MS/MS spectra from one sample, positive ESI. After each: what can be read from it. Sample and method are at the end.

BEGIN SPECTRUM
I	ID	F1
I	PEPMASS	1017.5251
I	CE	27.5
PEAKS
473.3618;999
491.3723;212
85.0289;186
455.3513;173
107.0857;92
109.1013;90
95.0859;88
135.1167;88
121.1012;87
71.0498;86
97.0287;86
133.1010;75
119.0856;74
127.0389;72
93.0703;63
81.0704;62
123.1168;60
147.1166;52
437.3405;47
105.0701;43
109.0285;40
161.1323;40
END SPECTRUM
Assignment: Tentative composition C50H81O21+.
Assigned peaks: 71.0498 C4H7O+; 81.0704 C6H9+; 85.0289 C4H5O2+; 93.0703 C7H9+; 95.0859 C7H11+; 97.0287 C5H5O2+; 105.0701 C8H9+; 107.0857 C8H11+; 109.0285 C6H5O2+; 109.1013 C8H13+; 119.0856 C9H11+; 121.1012 C9H13+; 123.1168 C9H15+; 127.0389 C6H7O3+; 133.1010 C10H13+; 135.1167 C10H15+; 147.1166 C11H15+; 161.1323 C12H17+; 455.3513 C30H47O3+; 473.3618 C30H49O4+; 491.3723 C30H51O5+
Candidates for C50H80O21 [M+H]+, with the chance of each: 14% C=CC1CC(C)(O)C2C3CCC4C5(C)CCC(OC6OCC(O)C(OC7OC(CO)C(O)C(O)C7OC7OCC(O)C(O)C7O)C6OC6OC(C)C(O)C(O)C6O)C(C)(C)C5CCC4(C)C34COC2(C4)O1; 86% not listed

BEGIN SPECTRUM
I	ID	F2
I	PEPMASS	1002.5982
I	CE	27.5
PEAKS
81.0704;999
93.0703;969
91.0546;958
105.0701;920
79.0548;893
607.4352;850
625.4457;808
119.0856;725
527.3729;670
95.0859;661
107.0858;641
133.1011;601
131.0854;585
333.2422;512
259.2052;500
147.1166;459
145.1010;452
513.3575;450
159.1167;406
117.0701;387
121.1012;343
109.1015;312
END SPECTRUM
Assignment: Tentative composition C51H88NO18+.
Assigned peaks: 79.0548 C6H7+; 81.0704 C6H9+; 91.0546 C7H7+; 93.0703 C7H9+; 95.0859 C7H11+; 105.0701 C8H9+; 107.0858 C8H11+; 109.1015 C8H13+; 117.0701 C9H9+; 119.0856 C9H11+; 121.1012 C9H13+; 131.0854 C10H11+; 133.1011 C10H13+; 145.1010 C11H13+; 147.1166 C11H15+; 159.1167 C12H15+; 259.2052 C18H27O+; 333.2422 C21H33O3+; 513.3575 C32H49O5+; 625.4457 C39H61O6+

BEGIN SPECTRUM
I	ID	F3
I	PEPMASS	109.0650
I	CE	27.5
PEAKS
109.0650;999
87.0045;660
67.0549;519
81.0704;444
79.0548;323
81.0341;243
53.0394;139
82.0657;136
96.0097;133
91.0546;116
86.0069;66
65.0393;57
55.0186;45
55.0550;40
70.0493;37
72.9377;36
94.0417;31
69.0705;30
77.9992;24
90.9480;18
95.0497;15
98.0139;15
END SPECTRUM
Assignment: C7H9O+; most likely C7H8O as [M+H]+. No structure assigned.
Assigned peaks: 53.0394 C4H5+ loss of C3H4O; 55.0186 C3H3O+ loss of C4H6; 55.0550 C4H7+ loss of C3H2O; 65.0393 C5H5+ loss of C2H4O; 67.0549 C5H7+ loss of C2H2O; 79.0548 C6H7+ loss of CH2O; 81.0341 C5H5O+ loss of C2H4; 81.0704 C6H9+ loss of CO; 91.0546 C7H7+ loss of H2O; 109.0650 C7H9O+ (precursor)
Candidates for C7H8O [M+H]+, with the chance of each: 6% 2-Allylfuran, C=CCc1ccco1; 4% 3-prop-2-enylfuran, C=CCc1ccoc1; 90% not listed

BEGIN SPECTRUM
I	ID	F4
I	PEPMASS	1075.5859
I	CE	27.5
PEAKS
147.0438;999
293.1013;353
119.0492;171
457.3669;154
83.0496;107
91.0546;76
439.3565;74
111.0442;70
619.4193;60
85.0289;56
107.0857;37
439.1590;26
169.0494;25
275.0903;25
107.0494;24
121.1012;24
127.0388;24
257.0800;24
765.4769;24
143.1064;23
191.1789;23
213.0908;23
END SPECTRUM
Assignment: By mass alone: 111.0442 C6H7O2+, 91.0546 C7H7+, 85.0289 C4H5O2+, 83.0496 C5H7O+.

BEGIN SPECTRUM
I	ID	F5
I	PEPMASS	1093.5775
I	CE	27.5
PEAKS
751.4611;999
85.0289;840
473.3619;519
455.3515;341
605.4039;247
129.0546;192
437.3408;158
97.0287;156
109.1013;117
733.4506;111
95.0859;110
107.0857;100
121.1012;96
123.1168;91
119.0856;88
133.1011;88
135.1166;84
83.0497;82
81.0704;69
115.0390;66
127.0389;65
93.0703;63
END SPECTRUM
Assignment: Composition C53H89O23+; not identified further. Class: Prenol lipids.
Assigned peaks: 81.0704 C6H9+; 83.0497 C5H7O+; 85.0289 C4H5O2+; 93.0703 C7H9+; 95.0859 C7H11+; 97.0287 C5H5O2+; 107.0857 C8H11+; 109.1013 C8H13+; 115.0390 C5H7O3+; 119.0856 C9H11+; 121.1012 C9H13+; 123.1168 C9H15+; 127.0389 C6H7O3+; 129.0546 C6H9O3+; 133.1011 C10H13+; 135.1166 C10H15+; 437.3408 C30H45O2+; 455.3515 C30H47O3+; 473.3619 C30H49O4+; 605.4039 C35H57O8+

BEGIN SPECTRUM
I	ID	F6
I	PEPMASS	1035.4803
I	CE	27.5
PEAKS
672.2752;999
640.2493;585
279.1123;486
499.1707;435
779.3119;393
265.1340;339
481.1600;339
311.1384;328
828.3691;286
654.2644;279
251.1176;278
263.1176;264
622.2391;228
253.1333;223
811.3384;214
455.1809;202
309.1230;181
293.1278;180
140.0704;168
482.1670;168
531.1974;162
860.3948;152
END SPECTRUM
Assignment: By mass alone: 140.0704 C7H10NO2+.

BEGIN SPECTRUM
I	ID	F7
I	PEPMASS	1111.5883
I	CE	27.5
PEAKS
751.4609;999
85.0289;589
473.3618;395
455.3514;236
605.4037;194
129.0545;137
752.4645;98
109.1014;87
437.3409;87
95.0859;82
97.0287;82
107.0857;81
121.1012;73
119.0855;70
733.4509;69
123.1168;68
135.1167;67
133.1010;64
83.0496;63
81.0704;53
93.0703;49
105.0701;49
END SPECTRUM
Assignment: C53H91O24+; most likely C53H90O24 as [M+H]+. No structure assigned.
Assigned peaks: 81.0704 C6H9+; 83.0496 C5H7O+; 85.0289 C4H5O2+; 93.0703 C7H9+; 95.0859 C7H11+; 97.0287 C5H5O2+; 105.0701 C8H9+; 107.0857 C8H11+; 109.1014 C8H13+; 119.0855 C9H11+; 121.1012 C9H13+; 123.1168 C9H15+; 129.0545 C6H9O3+; 133.1010 C10H13+; 135.1167 C10H15+; 437.3409 C30H45O2+; 455.3514 C30H47O3+; 473.3618 C30H49O4+; 733.4509 C41H65O11+

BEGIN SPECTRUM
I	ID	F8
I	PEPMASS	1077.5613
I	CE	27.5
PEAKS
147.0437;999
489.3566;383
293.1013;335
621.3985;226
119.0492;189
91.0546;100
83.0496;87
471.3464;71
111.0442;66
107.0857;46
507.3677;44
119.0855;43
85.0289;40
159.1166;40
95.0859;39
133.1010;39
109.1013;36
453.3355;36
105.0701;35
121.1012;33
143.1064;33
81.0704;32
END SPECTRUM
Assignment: Tentative composition C56H85O20+.
Assigned peaks: 83.0496 C5H7O+; 85.0289 C4H5O2+; 91.0546 C7H7+; 107.0857 C8H11+; 111.0442 C6H7O2+; 119.0492 C8H7O+; 119.0855 C9H11+; 147.0437 C9H7O2+; 159.1166 C12H15+; 471.3464 C30H47O4+; 489.3566 C30H49O5+; 507.3677 C30H51O6+; 621.3985 C35H57O9+

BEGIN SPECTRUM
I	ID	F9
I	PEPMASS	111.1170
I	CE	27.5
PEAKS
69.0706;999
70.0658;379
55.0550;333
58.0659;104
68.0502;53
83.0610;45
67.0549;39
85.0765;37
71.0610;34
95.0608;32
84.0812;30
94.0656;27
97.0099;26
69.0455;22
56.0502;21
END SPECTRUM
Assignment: Precursor loses C3H6 to 69.0706, C4H8 to 55.0550.

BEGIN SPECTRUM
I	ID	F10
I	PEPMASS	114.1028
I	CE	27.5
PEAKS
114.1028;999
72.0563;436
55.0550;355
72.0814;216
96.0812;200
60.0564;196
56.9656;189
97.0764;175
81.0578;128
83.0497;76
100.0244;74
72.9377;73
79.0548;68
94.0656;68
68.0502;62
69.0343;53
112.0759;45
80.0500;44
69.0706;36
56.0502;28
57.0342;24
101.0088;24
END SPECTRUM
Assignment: Tentative composition C5H12N3+. The call may need more than this one scan.
Assigned peaks: 55.0550 C4H7+ loss of CH5N3; 56.0502 C3H6N+ loss of C2H6N2; 68.0502 C4H6N+ loss of CH6N2; 72.0814 C4H10N+ loss of CH2N2; 97.0764 C5H9N2+ loss of NH3; 114.1028 C5H12N3+ (precursor)

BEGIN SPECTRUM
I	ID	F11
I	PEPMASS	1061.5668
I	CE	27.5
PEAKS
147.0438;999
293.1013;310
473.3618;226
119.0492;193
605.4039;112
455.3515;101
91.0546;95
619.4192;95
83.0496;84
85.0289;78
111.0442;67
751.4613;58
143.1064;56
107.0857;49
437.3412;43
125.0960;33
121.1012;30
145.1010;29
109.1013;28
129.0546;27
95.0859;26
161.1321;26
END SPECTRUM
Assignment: Tentative composition C56H85O19+.
Assigned peaks: 83.0496 C5H7O+; 85.0289 C4H5O2+; 91.0546 C7H7+; 107.0857 C8H11+; 111.0442 C6H7O2+; 119.0492 C8H7O+; 143.1064 C8H15O2+; 147.0438 C9H7O2+; 437.3412 C30H45O2+; 455.3515 C30H47O3+; 473.3618 C30H49O4+; 605.4039 C35H57O8+; 751.4613 C41H67O12+

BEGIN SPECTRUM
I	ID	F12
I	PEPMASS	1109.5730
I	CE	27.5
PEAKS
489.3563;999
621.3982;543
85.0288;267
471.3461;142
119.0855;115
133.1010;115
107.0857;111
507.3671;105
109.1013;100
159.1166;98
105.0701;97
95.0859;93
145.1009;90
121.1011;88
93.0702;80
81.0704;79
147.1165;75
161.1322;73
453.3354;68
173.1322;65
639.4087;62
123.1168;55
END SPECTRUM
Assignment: C53H89O24+; most likely C53H88O24 as [M+H]+. No structure assigned.

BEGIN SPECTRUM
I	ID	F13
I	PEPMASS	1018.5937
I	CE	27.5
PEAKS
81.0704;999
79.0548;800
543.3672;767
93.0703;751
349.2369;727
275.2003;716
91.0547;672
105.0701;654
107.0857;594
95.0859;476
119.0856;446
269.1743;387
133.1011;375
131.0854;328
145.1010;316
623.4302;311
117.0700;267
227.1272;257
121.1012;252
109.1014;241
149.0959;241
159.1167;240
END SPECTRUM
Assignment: Tentative composition C51H88NO19+.
Assigned peaks: 79.0548 C6H7+; 81.0704 C6H9+; 91.0547 C7H7+; 93.0703 C7H9+; 95.0859 C7H11+; 105.0701 C8H9+; 107.0857 C8H11+; 109.1014 C8H13+; 117.0700 C9H9+; 119.0856 C9H11+; 121.1012 C9H13+; 131.0854 C10H11+; 133.1011 C10H13+; 145.1010 C11H13+; 149.0959 C10H13O+; 159.1167 C12H15+; 227.1272 C12H19O4+; 269.1743 C15H25O4+; 275.2003 C18H27O2+; 349.2369 C21H33O4+

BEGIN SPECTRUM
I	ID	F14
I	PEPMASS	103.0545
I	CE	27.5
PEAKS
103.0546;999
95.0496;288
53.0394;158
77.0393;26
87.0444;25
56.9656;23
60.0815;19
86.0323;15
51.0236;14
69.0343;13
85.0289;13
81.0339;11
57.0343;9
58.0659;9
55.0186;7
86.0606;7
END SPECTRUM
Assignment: Tentative composition C8H7+. The call may need more than this one scan.

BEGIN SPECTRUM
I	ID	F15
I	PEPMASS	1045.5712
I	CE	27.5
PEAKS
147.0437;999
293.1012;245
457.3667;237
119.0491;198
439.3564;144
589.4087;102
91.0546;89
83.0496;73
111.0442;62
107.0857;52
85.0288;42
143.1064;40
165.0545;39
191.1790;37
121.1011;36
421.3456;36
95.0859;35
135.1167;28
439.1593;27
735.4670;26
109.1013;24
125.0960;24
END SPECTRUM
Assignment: Tentative composition C56H85O18+.
Assigned peaks: 83.0496 C5H7O+; 85.0288 C4H5O2+; 91.0546 C7H7+; 107.0857 C8H11+; 111.0442 C6H7O2+; 119.0491 C8H7O+; 143.1064 C8H15O2+; 147.0437 C9H7O2+; 439.3564 C30H47O2+; 457.3667 C30H49O3+

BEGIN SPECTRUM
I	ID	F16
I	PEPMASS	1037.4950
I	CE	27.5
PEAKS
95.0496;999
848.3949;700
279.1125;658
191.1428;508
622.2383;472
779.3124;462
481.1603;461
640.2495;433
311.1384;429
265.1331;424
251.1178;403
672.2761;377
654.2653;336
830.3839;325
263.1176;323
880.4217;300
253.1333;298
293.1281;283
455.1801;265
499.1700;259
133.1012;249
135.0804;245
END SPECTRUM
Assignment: By mass alone: 135.0804 C9H11O+, 133.1012 C10H13+, 95.0496 C6H7O+.

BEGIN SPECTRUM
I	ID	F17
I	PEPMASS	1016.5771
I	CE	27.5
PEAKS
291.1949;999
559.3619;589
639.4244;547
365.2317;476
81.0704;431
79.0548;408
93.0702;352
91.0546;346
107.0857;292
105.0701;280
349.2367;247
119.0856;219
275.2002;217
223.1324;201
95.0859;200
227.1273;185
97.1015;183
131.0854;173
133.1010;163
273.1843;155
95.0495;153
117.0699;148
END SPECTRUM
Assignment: Tentative composition C51H86NO19+.
Assigned peaks: 79.0548 C6H7+; 81.0704 C6H9+; 91.0546 C7H7+; 93.0702 C7H9+; 95.0495 C6H7O+; 95.0859 C7H11+; 97.1015 C7H13+; 105.0701 C8H9+; 107.0857 C8H11+; 117.0699 C9H9+; 119.0856 C9H11+; 131.0854 C10H11+; 133.1010 C10H13+; 223.1324 C13H19O3+; 227.1273 C12H19O4+; 273.1843 C18H25O2+; 275.2002 C18H27O2+; 291.1949 C18H27O3+; 349.2367 C21H33O4+; 365.2317 C21H33O5+; 559.3619 C33H51O7+; 639.4244 C39H59O7+

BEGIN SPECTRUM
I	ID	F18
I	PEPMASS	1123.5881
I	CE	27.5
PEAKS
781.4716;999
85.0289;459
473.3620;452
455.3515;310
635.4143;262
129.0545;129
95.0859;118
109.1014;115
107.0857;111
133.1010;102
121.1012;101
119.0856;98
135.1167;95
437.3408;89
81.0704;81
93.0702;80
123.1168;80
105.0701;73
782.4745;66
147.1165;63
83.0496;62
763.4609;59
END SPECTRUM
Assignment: C54H91O24+; most likely C54H90O24 as [M+H]+. No structure assigned.
Assigned peaks: 81.0704 C6H9+; 83.0496 C5H7O+; 85.0289 C4H5O2+; 93.0702 C7H9+; 95.0859 C7H11+; 105.0701 C8H9+; 107.0857 C8H11+; 109.1014 C8H13+; 119.0856 C9H11+; 121.1012 C9H13+; 123.1168 C9H15+; 129.0545 C6H9O3+; 133.1010 C10H13+; 135.1167 C10H15+; 147.1165 C11H15+; 437.3408 C30H45O2+; 455.3515 C30H47O3+; 473.3620 C30H49O4+; 635.4143 C36H59O9+

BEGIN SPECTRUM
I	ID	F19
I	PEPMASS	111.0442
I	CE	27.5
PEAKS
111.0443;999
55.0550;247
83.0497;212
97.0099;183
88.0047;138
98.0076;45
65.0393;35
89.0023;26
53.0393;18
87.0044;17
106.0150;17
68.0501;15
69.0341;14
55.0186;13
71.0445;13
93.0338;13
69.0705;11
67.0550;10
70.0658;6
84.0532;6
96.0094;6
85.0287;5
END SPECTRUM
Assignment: C6H7O2+; most likely C6H6O2 as [M+H]+. No structure assigned.
Assigned peaks: 53.0393 C4H5+ loss of C2H2O2; 55.0186 C3H3O+ loss of C3H4O; 55.0550 C4H7+ loss of C2O2; 65.0393 C5H5+ loss of CH2O2; 67.0550 C5H7+ loss of CO2; 69.0341 C4H5O+ loss of C2H2O; 83.0497 C5H7O+ loss of CO; 93.0338 C6H5O+ loss of H2O; 111.0443 C6H7O2+ (precursor)
Candidates for C6H6O2 [M+H]+, with the chance of each: 27% 5-Methylfurfural, Cc1ccc(C=O)o1; 7% Hydroquinone, Oc1ccc(O)cc1; 3% 2H-pyran-4-carbaldehyde, O=CC1=CCOC=C1; 63% not listed

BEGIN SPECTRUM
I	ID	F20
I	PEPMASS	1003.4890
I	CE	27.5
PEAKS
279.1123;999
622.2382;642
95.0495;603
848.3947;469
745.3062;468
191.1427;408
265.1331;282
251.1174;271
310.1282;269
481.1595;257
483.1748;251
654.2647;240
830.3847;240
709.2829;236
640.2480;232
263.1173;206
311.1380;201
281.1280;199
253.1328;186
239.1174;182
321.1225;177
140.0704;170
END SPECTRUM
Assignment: By mass alone: 140.0704 C7H10NO2+, 95.0495 C6H7O+.

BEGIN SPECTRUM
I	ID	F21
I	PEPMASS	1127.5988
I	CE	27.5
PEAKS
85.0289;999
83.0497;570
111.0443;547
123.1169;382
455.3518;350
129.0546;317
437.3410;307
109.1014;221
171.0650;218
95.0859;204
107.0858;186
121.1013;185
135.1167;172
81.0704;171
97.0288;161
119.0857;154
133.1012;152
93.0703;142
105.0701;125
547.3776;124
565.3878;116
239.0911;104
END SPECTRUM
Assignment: By mass alone: 135.1167 C10H15+, 133.1012 C10H13+, 129.0546 C6H9O3+, 123.1169 C9H15+, 121.1013 C9H13+, 119.0857 C9H11+, 111.0443 C6H7O2+, 109.1014 C8H13+, 107.0858 C8H11+, 105.0701 C8H9+, 97.0288 C5H5O2+, 95.0859 C7H11+, 93.0703 C7H9+, 85.0289 C4H5O2+, 83.0497 C5H7O+, 81.0704 C6H9+.

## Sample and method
Study organism: Ziziphus jujuba
Acquired on: Q Exactive
Project: Reference metabolome of Ziziphus jujuba, several tissues, redundant spectra removed
